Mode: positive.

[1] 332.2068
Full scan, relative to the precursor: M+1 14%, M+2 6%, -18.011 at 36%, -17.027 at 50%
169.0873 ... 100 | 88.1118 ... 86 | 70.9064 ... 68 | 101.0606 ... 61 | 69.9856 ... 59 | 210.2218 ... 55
Tentative composition C16H30NO6+. This scan alone may not settle the call. Eluted at 334 s. CE 30.

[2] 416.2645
88.1122 ... 100 C5H14N+ | 102.1277 ... 59 C6H16N+ | 92.4131 ... 42 | 129.2689 ... 39 | 74.7906 ... 37 | 94.6503 ... 36
Tentative composition C21H38NO7+. This ion alone may not settle the call. Confidence 0.74. The spectrum may be mixed. Eluted at 335 s. CE 30.

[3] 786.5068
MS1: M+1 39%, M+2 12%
184.0733 ... 100 C5H15NO4P+ | 86.0962 ... 4 | 185.0764 ... 2 | 124.9995 ... 2 | 119.0853 ... 2
Tentative composition C45H73NO8P+. Likely class: Glycerophospholipids. Confidence 0.72. Eluted at 334 s. CE 30.

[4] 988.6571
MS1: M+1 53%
313.2376 ... 100 C18H33O4+ | 401.2171 ... 58 C20H33O8+ | 201.1121 ... 47 C10H17O4+ | 111.0442 ... 20 C6H7O2+ | 513.3445 ... 19 C31H47NO5+• | 129.0548 ... 15 C6H9O3+ | 183.1022 ... 10 C10H15O3+ | 601.3184 ... 7 | 255.1583 ... 6 C14H23O4+ | 350.9785 ... 5 | 314.2415 ... 5 | 506.4929 ... 5 C33H64NO2+
Tentative composition C52H94NO16+. Confidence 0.64. Eluted at 332 s. CE 30.

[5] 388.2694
129.0544 ... 100 C6H9O3+ | 111.0437 ... 31 C6H7O2+ | 88.1118 ... 28 | 147.0652 ... 20 C6H11O4+ | 71.0855 ... 15 C5H11+ | 57.0699 ... 7 C4H9+ | 102.9644 ... 6 | 337.8094 ... 5 | 227.0632 ... 5 | 101.0592 ... 5 C5H9O2+
Tentative composition C20H38NO6+. Confidence 0.82. The spectrum may be mixed. Eluted at 334 s. CE 30.

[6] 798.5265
184.0732 ... 100 C5H15NO4P+ | 86.0963 ... 4 | 124.9996 ... 2 | 185.0761 ... 2
Tentative composition C43H77NO10P+. Likely class: Glycerophospholipids. Confidence 0.89. The spectrum may be mixed. Eluted at 335 s. CE 30.

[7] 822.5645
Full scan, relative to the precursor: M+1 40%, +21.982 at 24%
184.0732 ... 100 C5H15NO4P+ | 86.0963 ... 5 C5H12N+ | 185.0769 ... 5 | 639.4263 ... 3 | 146.9815 ... 2 | 124.9998 ... 2 | 822.5581 ... 1 C46H81NO9P+ precursor | 186.0772 ... 1
Probably PC 38:6;O, C46H80NO9P, as [M+H]+. Confidence 0.89. Eluted at 331 s. CE 30.

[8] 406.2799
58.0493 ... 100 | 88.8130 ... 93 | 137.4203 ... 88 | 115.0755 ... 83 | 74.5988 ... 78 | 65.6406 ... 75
Tentative composition C20H40NO7+. This scan alone may not settle the call. Some main peaks are unassigned, so the spectrum may be mixed. The spectrum may be mixed. Eluted at 332 s. CE 30.

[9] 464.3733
74.0962 ... 100 C4H12N+ | 160.5938 ... 15 | 97.5595 ... 14 | 111.2075 ... 13 | 144.2811 ... 13 | 72.0177 ... 12 | 141.1602 ... 11
Tentative composition C28H50NO4+. Confidence 0.56. The spectrum may be mixed. Eluted at 333 s. CE 30.

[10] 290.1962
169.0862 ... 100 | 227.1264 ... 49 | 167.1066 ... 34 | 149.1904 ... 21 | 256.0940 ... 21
Tentative composition C14H28NO5+. This scan alone may not settle the call. Some main peaks are unassigned, so the spectrum may be mixed. The spectrum may be mixed. Eluted at 332 s. CE 30.

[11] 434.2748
88.1119 ... 100 C5H14N+ | 74.0965 ... 62 C4H12N+ | 221.5666 ... 36 | 163.8240 ... 35
Tentative composition C21H40NO8+. This scan alone may not settle the call. Confidence 0.83. The spectrum may be mixed. Eluted at 334 s. CE 30.

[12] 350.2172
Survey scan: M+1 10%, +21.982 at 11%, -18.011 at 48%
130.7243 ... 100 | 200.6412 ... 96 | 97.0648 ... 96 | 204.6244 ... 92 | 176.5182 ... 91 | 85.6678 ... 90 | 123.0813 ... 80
Tentative composition C16H32NO7+. Some main peaks are unassigned, so the spectrum may be mixed. Eluted at 331 s. CE 30.

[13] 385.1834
97.0645 ... 100 C6H9O+ | 123.0413 ... 82 C5H8NaO2+ | 88.1119 ... 82 | 109.0647 ... 79 C7H9O+ | 209.8380 ... 47 | 177.1259 ... 45
Tentative composition C17H30NaO8+. This ion alone may not settle the call. Confidence 0.72. The spectrum may be mixed. Eluted at 335 s. CE 30.

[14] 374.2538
88.1121 ... 100 C5H14N+ | 59.0604 ... 49 | 74.0960 ... 39 C4H12N+ | 95.3078 ... 36 | 50.5734 ... 33
Tentative composition C19H36NO6+. This scan alone may not settle the call. Confidence 0.88. The spectrum may be mixed. Eluted at 331 s. CE 30.

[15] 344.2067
88.1120 ... 100 C5H14N+ | 66.6382 ... 27 | 58.5897 ... 27 | 99.0796 ... 26 C6H11O+ | 84.1078 ... 23 | 61.7244 ... 22 | 83.6376 ... 21
Tentative composition C17H30NO6+. Confidence 0.55. The spectrum may be mixed. Eluted at 331 s. CE 30.

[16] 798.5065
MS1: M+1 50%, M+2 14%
184.0734 ... 100 C5H15NO4P+ | 86.0963 ... 4 C5H12N+ | 124.9996 ... 2 | 185.0764 ... 2
Tentative composition C46H73NO8P+. Confidence 0.61. Eluted at 331 s. CE 30.

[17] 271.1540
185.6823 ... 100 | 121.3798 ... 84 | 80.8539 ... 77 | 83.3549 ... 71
Tentative composition C14H23O5+. This ion alone may not settle the call. Some main peaks are unassigned, so the spectrum may be mixed. The spectrum may be mixed. Eluted at 333 s. CE 30.

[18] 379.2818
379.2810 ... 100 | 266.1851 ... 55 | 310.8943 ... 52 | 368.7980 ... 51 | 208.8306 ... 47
The ion is C21H40NaO4+. This ion alone may not settle the call. The spectrum may be mixed. Eluted at 333 s. CE 30.

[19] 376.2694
88.1119 ... 100 C5H14N+ | 123.0809 ... 81 C8H11O+ | 97.0642 ... 80 C6H9O+ | 206.7237 ... 71 | 77.1570 ... 57
Tentative composition C19H38NO6+. This scan alone may not settle the call. Confidence 0.83. The spectrum may be mixed. Eluted at 333 s. CE 30.

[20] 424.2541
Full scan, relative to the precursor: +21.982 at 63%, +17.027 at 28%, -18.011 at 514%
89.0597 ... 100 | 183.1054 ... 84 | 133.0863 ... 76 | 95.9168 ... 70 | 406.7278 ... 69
Tentative composition C19H38NO9+. This ion alone may not settle the call. Eluted at 334 s. CE 30.

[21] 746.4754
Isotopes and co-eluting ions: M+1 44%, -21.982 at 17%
184.0737 ... 100 | 617.4567 ... 64 C37H64NO4P+• | 333.2421 ... 36 C21H33O3+ | 147.1176 ... 35 | 91.0540 ... 33 C7H7+ | 119.0858 ... 29 C9H11+ | 105.0698 ... 29 C8H9+ | 133.0856 ... 27 | 79.0544 ... 27 C6H7+ | 93.0697 ... 25 C7H9+ | 89.0600 ... 23 | 131.0855 ... 23 C10H11+ | 159.1173 ... 22 C12H15+
Tentative composition C40H70NNaO8P+. This ion alone may not settle the call. Confidence 0.66. Eluted at 334 s. CE 30.

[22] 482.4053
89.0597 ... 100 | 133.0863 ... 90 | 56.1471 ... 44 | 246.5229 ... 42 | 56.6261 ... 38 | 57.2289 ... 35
Likely formula C25H52O7 ([M+NH4]+, ion C25H56NO7+). Likely class: Organooxygen compounds. Confidence 0.89. The spectrum may be mixed. Eluted at 335 s. CE 30.
Ranked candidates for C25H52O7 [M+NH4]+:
- 15% CCCCCCCCCCCCCOCCOCCOCCOCCOCCOCCO
- 5% CC(C)CCCCCCCCCCOCCOCCOCCOCCOCCOCCO
- 80% something else

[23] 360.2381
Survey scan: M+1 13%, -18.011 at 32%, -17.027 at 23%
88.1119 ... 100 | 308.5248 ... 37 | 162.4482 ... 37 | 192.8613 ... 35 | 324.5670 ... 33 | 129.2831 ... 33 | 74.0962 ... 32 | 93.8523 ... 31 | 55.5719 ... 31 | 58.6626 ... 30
The ion is C18H34NO6+. This ion alone may not settle the call. Some main peaks are unassigned, so the spectrum may be mixed. Eluted at 333 s. CE 30.

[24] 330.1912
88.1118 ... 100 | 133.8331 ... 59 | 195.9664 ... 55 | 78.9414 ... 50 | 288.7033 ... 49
Tentative composition C16H28NO6+. This scan alone may not settle the call. Some main peaks are unassigned, so the spectrum may be mixed. The spectrum may be mixed. Eluted at 332 s. CE 30.

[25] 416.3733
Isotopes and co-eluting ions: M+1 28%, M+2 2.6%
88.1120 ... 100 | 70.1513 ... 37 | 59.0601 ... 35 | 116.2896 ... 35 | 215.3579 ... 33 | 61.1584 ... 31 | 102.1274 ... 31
The ion is C24H50NO4+. This scan alone may not settle the call. Some main peaks are unassigned, so the spectrum may be mixed. Eluted at 333 s. CE 30.

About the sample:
Source: Caenorhabditis elegans
Acquired on: Thermo Orbitrap ID-X Tribrid
Time: day 1 adult
Method: positive mode lipidomics, C18
Material: whole worms (day 1 adults)
Genotype: wild type
Medium: NGM plates with OP50, 51 mM NaCl
Sample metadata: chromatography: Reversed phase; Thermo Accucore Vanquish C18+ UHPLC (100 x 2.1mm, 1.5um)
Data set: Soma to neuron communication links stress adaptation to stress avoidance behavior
